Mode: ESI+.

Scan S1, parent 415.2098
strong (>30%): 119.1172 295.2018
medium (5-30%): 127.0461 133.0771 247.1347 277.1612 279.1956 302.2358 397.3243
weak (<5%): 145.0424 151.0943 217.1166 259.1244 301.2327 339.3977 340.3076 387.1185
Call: Ion formula probably C24H31O6+. A better scan would help confirm this. Some main peaks are unassigned, so the spectrum may be mixed. Elutes at 685 s.

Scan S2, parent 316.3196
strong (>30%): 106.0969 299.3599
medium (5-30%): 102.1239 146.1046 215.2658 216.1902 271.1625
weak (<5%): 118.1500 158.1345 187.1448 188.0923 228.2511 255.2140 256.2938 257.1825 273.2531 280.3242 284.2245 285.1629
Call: Ion formula probably C19H42NO2+. A better scan would help confirm this. Some main peaks are unassigned, so the spectrum may be mixed. Elutes at 687 s.

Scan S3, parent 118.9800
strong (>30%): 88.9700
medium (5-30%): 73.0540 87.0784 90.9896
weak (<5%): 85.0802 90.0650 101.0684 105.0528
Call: Likely inorganic or metal-containing ion. A better scan would help confirm this. (p = 0.78). Elutes at 688 s.

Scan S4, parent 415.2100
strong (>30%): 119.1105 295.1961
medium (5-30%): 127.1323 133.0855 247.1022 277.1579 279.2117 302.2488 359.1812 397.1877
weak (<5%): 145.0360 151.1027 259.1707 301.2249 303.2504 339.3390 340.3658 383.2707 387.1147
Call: Ion formula probably C24H31O6+. A better scan would help confirm this. Some main peaks are unassigned, so the spectrum may be mixed. Elutes at 689 s.

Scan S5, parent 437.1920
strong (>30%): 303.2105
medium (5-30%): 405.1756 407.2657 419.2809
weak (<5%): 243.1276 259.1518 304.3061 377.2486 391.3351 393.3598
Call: Ion formula probably C24H30NaO6+. Another ion of the same compound would help confirm this. (p = 0.76). Elutes at 690 s.

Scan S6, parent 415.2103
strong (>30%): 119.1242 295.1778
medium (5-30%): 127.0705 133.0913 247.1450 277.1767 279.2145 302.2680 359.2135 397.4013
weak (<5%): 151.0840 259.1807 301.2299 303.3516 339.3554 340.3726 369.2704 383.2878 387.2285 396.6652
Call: Ion formula probably C24H31O6+. A better scan would help confirm this. Some main peaks are unassigned, so the spectrum may be mixed. Elutes at 691 s.

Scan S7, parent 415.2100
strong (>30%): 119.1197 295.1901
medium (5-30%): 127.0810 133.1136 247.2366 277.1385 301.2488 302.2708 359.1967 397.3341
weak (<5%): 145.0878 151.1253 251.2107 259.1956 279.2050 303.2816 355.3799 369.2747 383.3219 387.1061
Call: Ion formula probably C24H31O6+. A better scan would help confirm this. Some main peaks are unassigned, so the spectrum may be mixed. Elutes at 690 s.

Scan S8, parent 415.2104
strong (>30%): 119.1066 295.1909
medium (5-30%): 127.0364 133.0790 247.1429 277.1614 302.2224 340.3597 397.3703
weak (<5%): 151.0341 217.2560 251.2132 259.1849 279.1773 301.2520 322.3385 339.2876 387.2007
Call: Ion formula probably C22H32NaO6+. A better scan would help confirm this. (p = 0.77). Elutes at 683 s.
Peak assignments: 119.1066 = C6H15O2+ | 127.0364 = C4H8NaO3+ | 277.1614 = C20H21O+ (C2H11NaO5 lost)

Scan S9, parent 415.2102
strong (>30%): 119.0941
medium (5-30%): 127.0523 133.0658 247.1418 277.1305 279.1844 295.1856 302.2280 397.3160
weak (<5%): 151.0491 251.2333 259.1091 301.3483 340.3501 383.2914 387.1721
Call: Ion formula probably C24H31O6+. A better scan would help confirm this. Some main peaks are unassigned, so the spectrum may be mixed. Elutes at 684 s.

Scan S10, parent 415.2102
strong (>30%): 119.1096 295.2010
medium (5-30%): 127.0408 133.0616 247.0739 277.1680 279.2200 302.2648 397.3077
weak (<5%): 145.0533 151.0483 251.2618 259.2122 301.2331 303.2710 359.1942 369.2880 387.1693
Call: Ion formula probably C24H31O6+. A better scan would help confirm this. Some main peaks are unassigned, so the spectrum may be mixed. Elutes at 686 s.

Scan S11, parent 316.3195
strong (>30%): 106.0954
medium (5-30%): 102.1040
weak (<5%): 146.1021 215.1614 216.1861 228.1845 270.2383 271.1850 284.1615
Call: Ion formula probably C19H42NO2+. A better scan would help confirm this. Some main peaks are unassigned, so the spectrum may be mixed. Elutes at 685 s.

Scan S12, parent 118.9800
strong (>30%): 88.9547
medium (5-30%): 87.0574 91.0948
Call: Likely inorganic or metal-containing ion. A better scan would help confirm this. (p = 0.78). Elutes at 687 s.

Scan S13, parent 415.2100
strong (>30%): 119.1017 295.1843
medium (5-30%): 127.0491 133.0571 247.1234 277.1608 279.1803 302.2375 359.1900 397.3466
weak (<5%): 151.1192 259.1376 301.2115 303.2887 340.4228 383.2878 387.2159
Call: Ion formula probably C24H31O6+. A better scan would help confirm this. Some main peaks are unassigned, so the spectrum may be mixed. Elutes at 691 s.

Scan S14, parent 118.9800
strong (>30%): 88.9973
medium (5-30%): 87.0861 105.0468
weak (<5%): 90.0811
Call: Likely inorganic or metal-containing ion. A better scan would help confirm this. (p = 0.78). Elutes at 691 s.

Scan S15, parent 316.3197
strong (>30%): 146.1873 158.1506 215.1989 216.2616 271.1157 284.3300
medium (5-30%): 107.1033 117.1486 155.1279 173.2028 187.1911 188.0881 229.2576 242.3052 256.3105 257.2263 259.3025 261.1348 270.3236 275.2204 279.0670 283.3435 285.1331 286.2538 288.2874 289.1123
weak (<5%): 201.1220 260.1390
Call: Ion formula probably C19H42NO2+. A better scan would help confirm this. Some main peaks are unassigned, so the spectrum may be mixed. Elutes at 684 s.

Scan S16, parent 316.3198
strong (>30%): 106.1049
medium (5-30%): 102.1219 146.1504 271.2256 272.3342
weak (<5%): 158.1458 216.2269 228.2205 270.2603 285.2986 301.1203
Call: Ion formula probably C19H42NO2+. A better scan would help confirm this. Some main peaks are unassigned, so the spectrum may be mixed. Elutes at 686 s.

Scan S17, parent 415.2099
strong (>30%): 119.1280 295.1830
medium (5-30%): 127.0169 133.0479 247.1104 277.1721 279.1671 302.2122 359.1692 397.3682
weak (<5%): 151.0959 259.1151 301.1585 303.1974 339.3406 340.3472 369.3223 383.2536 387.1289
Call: Ion formula probably C24H31O6+. A better scan would help confirm this. Some main peaks are unassigned, so the spectrum may be mixed. Elutes at 688 s.

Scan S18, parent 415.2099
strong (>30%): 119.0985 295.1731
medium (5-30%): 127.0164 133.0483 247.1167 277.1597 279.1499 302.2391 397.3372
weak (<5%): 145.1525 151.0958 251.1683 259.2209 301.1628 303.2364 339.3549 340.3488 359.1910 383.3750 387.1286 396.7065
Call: Ion formula probably C22H32NaO6+. A better scan would help confirm this. Some main peaks are unassigned, so the spectrum may be mixed. Elutes at 687 s.

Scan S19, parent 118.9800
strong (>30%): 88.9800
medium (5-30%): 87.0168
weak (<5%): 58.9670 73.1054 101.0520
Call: Likely inorganic or metal-containing ion. A better scan would help confirm this. (p = 0.78). Elutes at 690 s.

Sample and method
Source: Homo sapiens
Acquired on: LTQ Orbitrap Velos (Thermo Scientific)
Preparation in this study: Plasma extraction, reverse phase LC-MS on LTQ Orbitrap Velos, positive electrospray ionization, two analytical batches with pooled QC injections.
Material: maternal plasma
Dataset: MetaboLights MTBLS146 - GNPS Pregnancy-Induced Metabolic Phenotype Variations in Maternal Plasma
